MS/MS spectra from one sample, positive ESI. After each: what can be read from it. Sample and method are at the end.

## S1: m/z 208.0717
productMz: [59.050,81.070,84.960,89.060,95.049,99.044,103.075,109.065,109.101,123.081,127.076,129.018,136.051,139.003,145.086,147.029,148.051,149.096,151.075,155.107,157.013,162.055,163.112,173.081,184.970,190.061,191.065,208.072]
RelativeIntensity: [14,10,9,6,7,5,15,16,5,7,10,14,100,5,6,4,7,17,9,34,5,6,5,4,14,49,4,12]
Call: Tentative composition C9H10N3O3+. This spectrum alone may not be enough to confirm it. RT 85 s.
Annotated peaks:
- 59.050: C3H7O+ (loss of C6H3N3O2)
- 81.070: C6H9+ (loss of C3HN3O3)
- 95.049: C6H7O+ (loss of C3H3N3O2)
- 99.044: C5H7O2+ (loss of C4H3N3O)
- 109.065: C7H9O+ (loss of C2HN3O2)
- 136.051: C6H6N3O+ (loss of C3H4O2)
- 148.051: C7H6N3O+ (loss of C2H4O2)
- 190.061: C9H8N3O2+ (loss of H2O)
- 208.072: C9H10N3O3+ (precursor)
Possible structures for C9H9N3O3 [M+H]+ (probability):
- triazolopropionic acid, O=C(O)CCn1nc2ccccn2c1=O, p=32%
- something else, p=68%

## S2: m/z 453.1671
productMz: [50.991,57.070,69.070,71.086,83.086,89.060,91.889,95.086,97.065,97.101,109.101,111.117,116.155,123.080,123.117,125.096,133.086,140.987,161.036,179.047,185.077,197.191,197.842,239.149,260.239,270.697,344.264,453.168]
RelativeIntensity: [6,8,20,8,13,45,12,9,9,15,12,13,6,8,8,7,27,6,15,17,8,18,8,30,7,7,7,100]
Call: Tentative composition C24H30KO6+. RT 288 s.
Annotated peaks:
- 57.070: C4H9+
- 69.070: C5H9+
- 71.086: C5H11+
- 83.086: C6H11+
- 95.086: C7H11+
- 97.065: C6H9O+
- 97.101: C7H13+
- 109.101: C8H13+
- 111.117: C8H15+
- 123.080: C8H11O+
- 123.117: C9H15+
- 125.096: C8H13O+
- 161.036: C8H10KO+
- 179.047: C8H12KO2+
- 197.191: C13H25O+
- 239.149: C10H23O6+
- 453.168: C24H30KO6+ (precursor)

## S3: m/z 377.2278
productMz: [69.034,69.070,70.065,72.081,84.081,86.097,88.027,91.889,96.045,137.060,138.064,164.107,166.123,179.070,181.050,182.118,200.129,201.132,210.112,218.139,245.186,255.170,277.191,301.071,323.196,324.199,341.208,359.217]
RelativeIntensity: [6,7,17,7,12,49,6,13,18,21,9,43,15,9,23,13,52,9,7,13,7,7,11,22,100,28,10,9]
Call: Likely formula C17H32N2O7 ([M+H]+, ion C17H33N2O7+). RT 128 s.
Annotated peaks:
- 69.034: C4H5O+
- 69.070: C5H9+
- 70.065: C4H8N+
- 72.081: C4H10N+
- 84.081: C5H10N+
- 86.097: C5H12N+
- 96.045: C5H6NO+
- 137.060: C8H9O2+
- 164.107: C10H14NO+
- 166.123: C10H16NO+
- 179.070: C10H11O3+ (loss of C7H22N2O4)
- 181.050: C9H9O4+ (loss of C8H24N2O3)
- 182.118: C10H16NO2+ (loss of C7H17NO5)
- 200.129: C10H18NO3+ (loss of C7H15NO4)
- 218.139: C10H20NO4+ (loss of C7H13NO3)
- 245.186: C12H25N2O3+ (loss of C5H8O4)
- 255.170: C13H23N2O3+ (loss of C4H10O4)
- 277.191: C16H25N2O2+ (loss of CH8O5)
- 323.196: C17H27N2O4+ (loss of 3 H2O)
- 341.208: C17H29N2O5+ (loss of 2 H2O)
- 359.217: C17H31N2O6+ (loss of H2O)

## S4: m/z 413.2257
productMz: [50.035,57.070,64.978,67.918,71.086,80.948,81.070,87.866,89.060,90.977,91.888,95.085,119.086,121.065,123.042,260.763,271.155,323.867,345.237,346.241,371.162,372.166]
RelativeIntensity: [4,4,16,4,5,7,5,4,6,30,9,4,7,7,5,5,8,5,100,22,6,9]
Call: Low-mass fragments fit 121.065 C8H9O+, 119.086 C9H11+, 89.060 C4H9O2+, 81.070 C6H9+, 71.086 C5H11+. Formula: undetermined. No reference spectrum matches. RT 360 s.

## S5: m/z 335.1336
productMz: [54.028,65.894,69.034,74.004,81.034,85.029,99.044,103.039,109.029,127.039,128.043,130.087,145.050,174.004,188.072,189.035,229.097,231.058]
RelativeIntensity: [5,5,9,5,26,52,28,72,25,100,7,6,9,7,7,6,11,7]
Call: Likely formula C14H22O9 ([M+H]+, ion C14H23O9+). RT 68 s.
Annotated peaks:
- 69.034: C4H5O+
- 81.034: C5H5O+
- 85.029: C4H5O2+
- 99.044: C5H7O2+
- 103.039: C4H7O3+
- 109.029: C6H5O2+
- 127.039: C6H7O3+
- 145.050: C6H9O4+ (loss of C8H14O5)

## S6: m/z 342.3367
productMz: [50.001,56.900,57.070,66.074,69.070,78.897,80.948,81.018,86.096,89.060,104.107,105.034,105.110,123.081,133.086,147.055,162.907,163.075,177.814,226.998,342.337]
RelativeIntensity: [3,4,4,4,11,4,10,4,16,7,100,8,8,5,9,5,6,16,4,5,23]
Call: Likely formula C21H43NO2 ([M+H]+, ion C21H44NO2+). RT 403 s.
Annotated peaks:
- 69.070: C5H9+
- 86.096: C5H12N+
- 104.107: C5H14NO+
- 123.081: C8H11O+
- 342.337: C21H44NO2+ (precursor)
Possible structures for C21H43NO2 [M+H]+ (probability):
- N-[(2R)-1-hydroxy-3-methylbutan-2-yl]hexadecanamide, CCCCCCCCCCCCCCCC(=O)NC(CO)C(C)C, p=30%
- something else, p=70%

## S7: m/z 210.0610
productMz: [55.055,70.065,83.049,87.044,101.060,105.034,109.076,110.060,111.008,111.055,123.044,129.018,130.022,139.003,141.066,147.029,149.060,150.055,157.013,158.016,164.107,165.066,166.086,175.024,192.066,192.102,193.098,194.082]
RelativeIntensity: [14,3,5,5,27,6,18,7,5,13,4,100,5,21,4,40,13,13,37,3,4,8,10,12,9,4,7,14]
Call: [M+NH4]+ of C6H8O7; best candidate, uncertain: Citric acid, O=C(O)CC(O)(CC(=O)O)C(=O)O. RT 22 s.
Annotated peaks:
- 55.055: C4H7+ (loss of C2H5NO7)
- 83.049: C5H7O+ (loss of CH5NO6)
- 87.044: C4H7O2+ (loss of C2H5NO5)
- 101.060: C5H9O2+ (loss of CH3NO5)
- 111.008: C5H3O3+ (loss of CH9NO4)
- 129.018: C5H5O4+ (loss of CH7NO3)
- 147.029: C5H7O5+ (loss of CH5NO2)
- 157.013: C6H5O5+ (loss of 2 H2O + NH3)
- 175.024: C6H7O6+ (loss of H2O + NH3)
Possible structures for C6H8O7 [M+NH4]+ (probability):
- Citric acid, O=C(O)CC(O)(CC(=O)O)C(=O)O, p=58%
- something else, p=42%

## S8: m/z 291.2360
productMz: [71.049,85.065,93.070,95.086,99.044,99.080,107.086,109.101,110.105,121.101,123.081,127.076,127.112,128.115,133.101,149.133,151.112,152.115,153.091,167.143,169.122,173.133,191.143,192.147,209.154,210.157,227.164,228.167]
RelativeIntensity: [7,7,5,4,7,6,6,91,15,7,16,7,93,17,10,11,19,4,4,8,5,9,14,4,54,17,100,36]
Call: Low-mass fragments fit 85.065 C5H9O+, 71.049 C4H7O+. Formula: undetermined. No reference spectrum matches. RT 170 s.

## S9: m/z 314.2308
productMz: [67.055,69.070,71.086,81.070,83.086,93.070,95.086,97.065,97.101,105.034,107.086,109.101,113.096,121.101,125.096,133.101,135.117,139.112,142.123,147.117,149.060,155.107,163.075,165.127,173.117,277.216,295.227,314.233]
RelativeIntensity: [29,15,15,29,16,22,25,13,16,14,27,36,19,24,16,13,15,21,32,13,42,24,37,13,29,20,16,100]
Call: Tentative composition C17H32NO4+. RT 249 s.
Annotated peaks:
- 67.055: C5H7+
- 69.070: C5H9+
- 71.086: C5H11+
- 81.070: C6H9+
- 83.086: C6H11+
- 93.070: C7H9+
- 95.086: C7H11+
- 97.065: C6H9O+
- 97.101: C7H13+
- 105.034: C7H5O+
- 107.086: C8H11+
- 109.101: C8H13+
- 113.096: C7H13O+
- 121.101: C9H13+ (loss of C8H19NO4)
- 125.096: C8H13O+ (loss of C9H19NO3)
- 133.101: C10H13+ (loss of C7H19NO4)
- 135.117: C10H15+ (loss of C7H17NO4)
- 139.112: C9H15O+ (loss of C8H17NO3)
- 142.123: C8H16NO+ (loss of C9H16O3)
- 147.117: C11H15+ (loss of C6H17NO4)
- 149.060: C9H9O2+ (loss of C8H23NO2)
- 155.107: C9H15O2+ (loss of C8H17NO2)
- 163.075: C10H11O2+ (loss of C7H21NO2)
- 165.127: C11H17O+ (loss of C6H15NO3)
- 173.117: C9H17O3+ (loss of C8H15NO)
- 314.233: C17H32NO4+ (precursor)

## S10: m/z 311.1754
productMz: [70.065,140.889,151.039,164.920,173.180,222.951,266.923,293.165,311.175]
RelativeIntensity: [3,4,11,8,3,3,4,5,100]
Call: Tentative composition C19H23N2O2+. A better scan would help confirm this. RT 107 s.

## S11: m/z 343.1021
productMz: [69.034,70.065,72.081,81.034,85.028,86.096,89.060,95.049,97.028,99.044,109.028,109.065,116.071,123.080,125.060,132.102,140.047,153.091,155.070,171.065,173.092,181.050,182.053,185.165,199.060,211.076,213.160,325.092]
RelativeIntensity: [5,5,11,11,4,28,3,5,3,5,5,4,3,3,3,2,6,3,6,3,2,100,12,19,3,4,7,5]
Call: Neutral losses: C6H10O5 to 181.050. Low-mass fragments fit 155.070 C8H11O3+, 99.044 C5H7O2+, 95.049 C6H7O+, 86.096 C5H12N+, 81.034 C5H5O+, 72.081 C4H10N+. Formula: undetermined. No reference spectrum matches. RT 161 s.

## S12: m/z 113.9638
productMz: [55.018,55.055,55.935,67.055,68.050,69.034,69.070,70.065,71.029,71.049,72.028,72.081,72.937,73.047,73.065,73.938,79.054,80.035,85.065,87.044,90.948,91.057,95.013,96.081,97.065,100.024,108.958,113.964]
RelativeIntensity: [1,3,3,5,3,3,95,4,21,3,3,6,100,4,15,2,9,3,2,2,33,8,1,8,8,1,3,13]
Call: Formula: undetermined. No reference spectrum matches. RT 51 s.

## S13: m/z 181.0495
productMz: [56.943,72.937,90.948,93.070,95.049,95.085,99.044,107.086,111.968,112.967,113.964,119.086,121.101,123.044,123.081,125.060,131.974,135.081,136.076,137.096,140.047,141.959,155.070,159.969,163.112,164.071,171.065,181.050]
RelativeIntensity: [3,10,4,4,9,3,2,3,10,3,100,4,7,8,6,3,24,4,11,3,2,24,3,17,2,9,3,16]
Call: The ion is C9H9O4+. May be an in-source fragment. Some main peaks are unassigned, so the spectrum may be mixed. RT 162 s.

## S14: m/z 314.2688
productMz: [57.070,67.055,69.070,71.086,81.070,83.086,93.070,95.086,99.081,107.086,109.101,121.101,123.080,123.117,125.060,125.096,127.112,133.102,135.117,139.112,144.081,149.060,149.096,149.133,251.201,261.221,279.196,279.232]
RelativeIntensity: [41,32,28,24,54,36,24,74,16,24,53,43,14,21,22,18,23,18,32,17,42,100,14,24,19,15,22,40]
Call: Likely formula C18H32O3 ([M+NH4]+, ion C18H36NO3+). RT 274 s.
Annotated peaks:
- 57.070: C4H9+
- 67.055: C5H7+
- 69.070: C5H9+
- 71.086: C5H11+
- 81.070: C6H9+
- 83.086: C6H11+
- 93.070: C7H9+
- 95.086: C7H11+
- 99.081: C6H11O+
- 107.086: C8H11+
- 109.101: C8H13+
- 121.101: C9H13+ (loss of C9H23NO3)
- 123.080: C8H11O+ (loss of C10H25NO2)
- 123.117: C9H15+ (loss of C9H21NO3)
- 125.060: C7H9O2+ (loss of C11H27NO)
- 125.096: C8H13O+ (loss of C10H23NO2)
- 127.112: C8H15O+ (loss of C10H21NO2)
- 133.102: C10H13+ (loss of C8H23NO3)
- 135.117: C10H15+ (loss of C8H21NO3)
- 139.112: C9H15O+ (loss of C9H21NO2)
- 149.096: C10H13O+ (loss of C8H23NO2)
- 149.133: C11H17+ (loss of C7H19NO3)
- 251.201: C16H27O2+ (loss of C2H9NO)
- 261.221: C18H29O+ (loss of 2 H2O + NH3)
- 279.232: C18H31O2+ (loss of H2O + NH3)

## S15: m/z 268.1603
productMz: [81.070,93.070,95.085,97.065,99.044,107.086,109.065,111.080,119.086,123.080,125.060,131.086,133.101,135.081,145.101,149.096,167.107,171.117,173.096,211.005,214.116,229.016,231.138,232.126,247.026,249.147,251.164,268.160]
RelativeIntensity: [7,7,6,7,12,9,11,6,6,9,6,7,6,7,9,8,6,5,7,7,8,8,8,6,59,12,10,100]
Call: Tentative composition C13H24NaO4+. What was isolated is the M+1 isotope of that ion. RT 157 s.

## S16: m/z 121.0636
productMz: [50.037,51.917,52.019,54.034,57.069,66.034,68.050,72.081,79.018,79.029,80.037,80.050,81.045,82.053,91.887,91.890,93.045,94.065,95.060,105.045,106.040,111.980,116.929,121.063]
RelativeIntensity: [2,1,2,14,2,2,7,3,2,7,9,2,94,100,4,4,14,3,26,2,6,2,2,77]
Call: Low-mass fragments fit 106.040 C5H4N3+, 93.045 C5H5N2+, 81.045 C4H5N2+, 79.029 C4H3N2+, 54.034 C3H4N+. Formula: undetermined. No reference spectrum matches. RT 496 s.

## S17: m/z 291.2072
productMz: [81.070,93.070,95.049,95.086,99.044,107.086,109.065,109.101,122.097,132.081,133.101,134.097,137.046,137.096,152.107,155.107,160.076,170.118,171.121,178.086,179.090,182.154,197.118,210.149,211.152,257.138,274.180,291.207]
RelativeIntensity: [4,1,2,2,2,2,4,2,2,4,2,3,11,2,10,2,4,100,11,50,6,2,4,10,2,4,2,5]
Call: Tentative composition C17H27N2O2+. A better scan would help confirm this. RT 180 s.
Annotated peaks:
- 152.107: C9H14NO+ (loss of C8H13NO)
- 160.076: C10H10NO+ (loss of C7H17NO)
- 170.118: C9H16NO2+ (loss of C8H11N)
- 178.086: C10H12NO2+ (loss of C7H15N)
- 210.149: C12H20NO2+ (loss of C5H7N)
- 291.207: C17H27N2O2+ (precursor)

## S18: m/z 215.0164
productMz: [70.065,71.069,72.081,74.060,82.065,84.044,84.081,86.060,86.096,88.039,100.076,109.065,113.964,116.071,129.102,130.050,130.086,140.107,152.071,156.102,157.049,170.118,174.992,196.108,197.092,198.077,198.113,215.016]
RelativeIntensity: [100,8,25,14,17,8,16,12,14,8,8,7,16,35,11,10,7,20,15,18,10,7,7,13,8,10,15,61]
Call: Formula: undetermined. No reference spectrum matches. RT 21 s.

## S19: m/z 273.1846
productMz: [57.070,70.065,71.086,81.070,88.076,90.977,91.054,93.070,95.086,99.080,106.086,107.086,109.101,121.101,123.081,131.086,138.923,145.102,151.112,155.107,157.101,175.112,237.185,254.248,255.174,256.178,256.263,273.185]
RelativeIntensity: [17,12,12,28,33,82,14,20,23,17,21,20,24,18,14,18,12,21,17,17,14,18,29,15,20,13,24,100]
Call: Neutral losses: H2O to 255.174. Low-mass fragments fit 157.101 C12H13+, 155.107 C9H15O2+, 151.112 C10H15O+, 145.102 C11H13+, 131.086 C10H11+, 123.081 C8H11O+, 121.101 C9H13+, 109.101 C8H13+, 107.086 C8H11+, 99.080 C6H11O+, 95.086 C7H11+, 93.070 C7H9+, 91.054 C7H7+, 81.070 C6H9+, 71.086 C5H11+, 70.065 C4H8N+, 57.070 C4H9+. Formula: undetermined. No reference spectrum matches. RT 266 s.

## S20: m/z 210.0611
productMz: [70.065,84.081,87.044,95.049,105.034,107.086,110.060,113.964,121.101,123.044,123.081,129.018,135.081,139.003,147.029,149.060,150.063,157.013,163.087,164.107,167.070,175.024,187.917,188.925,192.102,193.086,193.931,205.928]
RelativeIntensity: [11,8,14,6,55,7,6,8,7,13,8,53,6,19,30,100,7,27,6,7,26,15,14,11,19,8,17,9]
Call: [M+NH4]+ of C6H8O7; best candidate, uncertain: Citric acid, O=C(O)CC(O)(CC(=O)O)C(=O)O. RT 46 s.

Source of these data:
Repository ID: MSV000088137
